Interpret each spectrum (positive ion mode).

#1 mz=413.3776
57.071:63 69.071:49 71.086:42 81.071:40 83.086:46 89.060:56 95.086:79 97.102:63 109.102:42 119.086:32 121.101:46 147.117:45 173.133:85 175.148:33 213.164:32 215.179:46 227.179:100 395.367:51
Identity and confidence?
Low-mass fragments fit 173.133 C13H17+, 121.101 C9H13+, 119.086 C9H11+, 109.102 C8H13+, 97.102 C7H13+, 95.086 C7H11+, 89.060 C4H9O2+, 83.086 C6H11+, 81.071 C6H9+, 71.086 C5H11+, 69.071 C5H9+, 57.071 C4H9+. Often a marker: 89.060 (polyethylene glycol unit); isomers are possible. Elutes at 3394 s.

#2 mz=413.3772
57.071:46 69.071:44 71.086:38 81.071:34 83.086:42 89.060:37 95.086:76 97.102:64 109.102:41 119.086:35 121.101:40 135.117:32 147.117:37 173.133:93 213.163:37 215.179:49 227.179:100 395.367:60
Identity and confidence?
Low-mass fragments fit 173.133 C13H17+, 147.117 C11H15+, 135.117 C10H15+, 121.101 C9H13+, 119.086 C9H11+, 109.102 C8H13+, 97.102 C7H13+, 95.086 C7H11+, 89.060 C4H9O2+, 83.086 C6H11+, 81.071 C6H9+, 71.086 C5H11+, 69.071 C5H9+, 57.071 C4H9+. Often a marker: 89.060 (polyethylene glycol unit); isomers are possible. Elutes at 3383 s.

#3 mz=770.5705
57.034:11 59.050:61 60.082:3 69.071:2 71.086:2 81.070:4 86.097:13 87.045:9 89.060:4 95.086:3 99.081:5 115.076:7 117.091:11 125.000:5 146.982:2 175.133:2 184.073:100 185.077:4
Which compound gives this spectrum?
Low-mass fragments fit 117.091 C6H13O2+, 115.076 C6H11O2+, 87.045 C4H7O2+, 86.097 C5H12N+, 59.050 C3H7O+, 57.034 C3H5O+. Elutes at 3362 s.

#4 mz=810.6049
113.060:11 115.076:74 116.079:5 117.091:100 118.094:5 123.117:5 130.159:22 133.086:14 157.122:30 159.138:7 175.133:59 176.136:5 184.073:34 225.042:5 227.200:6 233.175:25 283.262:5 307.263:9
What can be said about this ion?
Low-mass fragments fit 130.159 C8H20N+, 123.117 C9H15+, 117.091 C6H13O2+, 115.076 C6H11O2+, 113.060 C6H9O2+. Elutes at 3347 s.

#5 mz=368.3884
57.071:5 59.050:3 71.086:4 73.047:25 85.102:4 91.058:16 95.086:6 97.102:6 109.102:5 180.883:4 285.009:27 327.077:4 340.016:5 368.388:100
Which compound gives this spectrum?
Low-mass fragments fit 109.102 C8H13+, 97.102 C7H13+, 95.086 C7H11+, 85.102 C6H13+, 71.086 C5H11+, 59.050 C3H7O+, 57.071 C4H9+. Elutes at 3340 s.

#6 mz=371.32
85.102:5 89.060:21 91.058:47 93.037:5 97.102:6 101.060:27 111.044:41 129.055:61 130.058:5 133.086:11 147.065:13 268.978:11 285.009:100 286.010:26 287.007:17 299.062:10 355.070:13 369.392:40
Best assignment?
Reads as siloxane background ion. Confidence 0.95. Elutes at 3350 s.

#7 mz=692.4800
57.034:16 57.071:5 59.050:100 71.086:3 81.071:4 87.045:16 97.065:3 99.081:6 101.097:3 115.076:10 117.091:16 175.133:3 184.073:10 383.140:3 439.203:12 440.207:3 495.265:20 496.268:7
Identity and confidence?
Low-mass fragments fit 117.091 C6H13O2+, 115.076 C6H11O2+, 99.081 C6H11O+, 87.045 C4H7O2+, 59.050 C3H7O+, 57.071 C4H9+, 57.034 C3H5O+. Elutes at 3394 s.

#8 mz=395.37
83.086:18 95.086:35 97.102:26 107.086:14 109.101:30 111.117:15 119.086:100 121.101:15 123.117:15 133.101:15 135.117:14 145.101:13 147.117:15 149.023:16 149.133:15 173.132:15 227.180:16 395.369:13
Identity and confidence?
Low-mass fragments fit 149.133 C11H17+, 135.117 C10H15+, 123.117 C9H15+, 121.101 C9H13+, 119.086 C9H11+, 111.117 C8H15+, 109.101 C8H13+, 107.086 C8H11+, 97.102 C7H13+, 95.086 C7H11+, 83.086 C6H11+. Elutes at 3375 s.

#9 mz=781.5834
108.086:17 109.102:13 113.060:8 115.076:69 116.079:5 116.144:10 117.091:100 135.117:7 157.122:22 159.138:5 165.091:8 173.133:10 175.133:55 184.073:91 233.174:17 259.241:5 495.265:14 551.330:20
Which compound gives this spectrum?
Low-mass fragments fit 173.133 C13H17+, 135.117 C10H15+, 116.144 C7H18N+, 115.076 C6H11O2+, 113.060 C6H9O2+, 109.102 C8H13+. Elutes at 3352 s.

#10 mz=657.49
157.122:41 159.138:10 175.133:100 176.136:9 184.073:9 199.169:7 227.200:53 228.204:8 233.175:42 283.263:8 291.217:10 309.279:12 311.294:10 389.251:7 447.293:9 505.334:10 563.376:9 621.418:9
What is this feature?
No annotation. Elutes at 3353 s.

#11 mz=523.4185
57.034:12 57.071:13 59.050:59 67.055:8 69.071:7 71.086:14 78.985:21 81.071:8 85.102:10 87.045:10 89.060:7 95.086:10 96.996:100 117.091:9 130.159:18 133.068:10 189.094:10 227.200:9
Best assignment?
Low-mass fragments fit 130.159 C8H20N+, 95.086 C7H11+, 89.060 C4H9O2+, 87.045 C4H7O2+, 85.102 C6H13+, 81.071 C6H9+, 71.086 C5H11+, 69.071 C5H9+, 67.055 C5H7+, 59.050 C3H7O+, 57.071 C4H9+, 57.034 C3H5O+. Elutes at 3361 s.

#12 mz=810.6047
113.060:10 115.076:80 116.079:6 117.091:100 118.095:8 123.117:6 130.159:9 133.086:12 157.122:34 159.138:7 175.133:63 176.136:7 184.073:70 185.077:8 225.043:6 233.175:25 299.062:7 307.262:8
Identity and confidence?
Low-mass fragments fit 130.159 C8H20N+, 123.117 C9H15+, 117.091 C6H13O2+, 115.076 C6H11O2+, 113.060 C6H9O2+. Elutes at 3357 s.

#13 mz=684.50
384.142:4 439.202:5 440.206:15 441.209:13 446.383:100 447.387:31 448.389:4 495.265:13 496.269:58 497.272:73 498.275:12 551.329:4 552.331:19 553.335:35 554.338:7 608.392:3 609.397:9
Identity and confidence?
Reads as siloxane background ion. A better scan would help confirm this. Confidence 0.93. Elutes at 3372 s.

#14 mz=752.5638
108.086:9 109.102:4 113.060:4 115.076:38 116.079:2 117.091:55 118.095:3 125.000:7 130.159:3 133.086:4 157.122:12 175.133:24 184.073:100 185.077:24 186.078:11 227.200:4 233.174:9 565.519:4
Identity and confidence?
Low-mass fragments fit 117.091 C6H13O2+, 115.076 C6H11O2+. Elutes at 3353 s.

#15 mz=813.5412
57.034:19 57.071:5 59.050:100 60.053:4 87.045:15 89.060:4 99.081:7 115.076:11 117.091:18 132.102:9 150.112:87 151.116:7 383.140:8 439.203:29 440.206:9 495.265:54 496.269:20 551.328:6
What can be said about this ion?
Low-mass fragments fit 150.112 C6H16NO3+, 117.091 C6H13O2+, 115.076 C6H11O2+, 99.081 C6H11O+, 87.045 C4H7O2+, 59.050 C3H7O+, 57.034 C3H5O+. Elutes at 3377 s.

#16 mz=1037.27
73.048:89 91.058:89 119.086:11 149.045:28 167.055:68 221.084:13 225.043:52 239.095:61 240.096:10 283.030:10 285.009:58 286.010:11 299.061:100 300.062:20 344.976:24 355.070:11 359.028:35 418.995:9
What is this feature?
Reads as siloxane background ion. Confidence 0.95. Elutes at 3321 s.

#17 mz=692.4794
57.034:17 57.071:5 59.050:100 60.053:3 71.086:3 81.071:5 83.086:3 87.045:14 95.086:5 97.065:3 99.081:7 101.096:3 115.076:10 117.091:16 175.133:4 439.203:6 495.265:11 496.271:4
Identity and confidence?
Low-mass fragments fit 117.091 C6H13O2+, 115.076 C6H11O2+, 99.081 C6H11O+, 87.045 C4H7O2+, 81.071 C6H9+, 59.050 C3H7O+, 57.034 C3H5O+. Elutes at 3370 s.

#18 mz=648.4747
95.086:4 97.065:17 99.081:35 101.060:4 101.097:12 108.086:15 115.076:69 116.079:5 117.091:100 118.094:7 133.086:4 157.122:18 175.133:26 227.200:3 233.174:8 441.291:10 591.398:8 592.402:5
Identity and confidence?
Low-mass fragments fit 115.076 C6H11O2+, 101.097 C6H13O+, 99.081 C6H11O+, 97.065 C6H9O+. Elutes at 3376 s.

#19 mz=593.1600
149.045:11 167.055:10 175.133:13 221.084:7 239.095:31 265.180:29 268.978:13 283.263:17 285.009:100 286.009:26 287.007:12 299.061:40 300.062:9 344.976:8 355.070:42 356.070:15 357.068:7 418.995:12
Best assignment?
Reads as siloxane background ion. Confidence 0.95. Elutes at 3331 s.

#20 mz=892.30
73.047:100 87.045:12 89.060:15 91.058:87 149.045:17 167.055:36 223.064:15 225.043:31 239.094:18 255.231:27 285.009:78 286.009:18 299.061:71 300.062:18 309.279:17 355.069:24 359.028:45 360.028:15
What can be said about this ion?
Reads as siloxane background ion. Confidence 0.95. Elutes at 3338 s.

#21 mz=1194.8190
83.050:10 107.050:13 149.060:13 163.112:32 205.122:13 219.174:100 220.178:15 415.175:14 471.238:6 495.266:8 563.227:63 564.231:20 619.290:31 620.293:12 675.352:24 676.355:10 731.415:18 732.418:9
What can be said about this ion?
Low-mass fragments fit 107.050 C7H7O+, 83.050 C5H7O+. Elutes at 3393 s.

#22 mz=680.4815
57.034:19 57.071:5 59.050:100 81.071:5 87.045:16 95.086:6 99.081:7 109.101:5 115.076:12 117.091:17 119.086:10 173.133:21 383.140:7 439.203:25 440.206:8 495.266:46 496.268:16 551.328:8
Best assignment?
Low-mass fragments fit 173.133 C13H17+, 119.086 C9H11+, 117.091 C6H13O2+, 115.076 C6H11O2+, 109.101 C8H13+, 99.081 C6H11O+, 95.086 C7H11+, 87.045 C4H7O2+, 81.071 C6H9+, 59.050 C3H7O+, 57.071 C4H9+, 57.034 C3H5O+. Elutes at 3361 s.

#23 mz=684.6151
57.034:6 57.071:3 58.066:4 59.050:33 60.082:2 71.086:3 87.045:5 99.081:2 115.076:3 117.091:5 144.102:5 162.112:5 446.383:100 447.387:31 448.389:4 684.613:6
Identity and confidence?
Low-mass fragments fit 59.050 C3H7O+, 57.034 C3H5O+. Elutes at 3354 s.

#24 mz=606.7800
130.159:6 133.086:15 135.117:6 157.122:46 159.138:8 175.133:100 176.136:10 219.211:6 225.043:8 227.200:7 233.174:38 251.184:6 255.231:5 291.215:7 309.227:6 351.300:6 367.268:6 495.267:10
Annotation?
Low-mass fragments fit 135.117 C10H15+, 130.159 C8H20N+. Elutes at 3329 s.

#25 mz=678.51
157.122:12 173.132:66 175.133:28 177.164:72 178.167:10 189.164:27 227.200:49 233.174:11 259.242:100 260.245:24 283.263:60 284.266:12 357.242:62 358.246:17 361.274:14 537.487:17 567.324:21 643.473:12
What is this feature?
No annotation. Elutes at 3332 s.

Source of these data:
Organism: Theonella swinhoei
MS platform: Q Exactive
Preparation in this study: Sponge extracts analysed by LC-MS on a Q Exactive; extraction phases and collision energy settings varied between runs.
Project: Theonella swinhoei (white chemotype)
MassIVE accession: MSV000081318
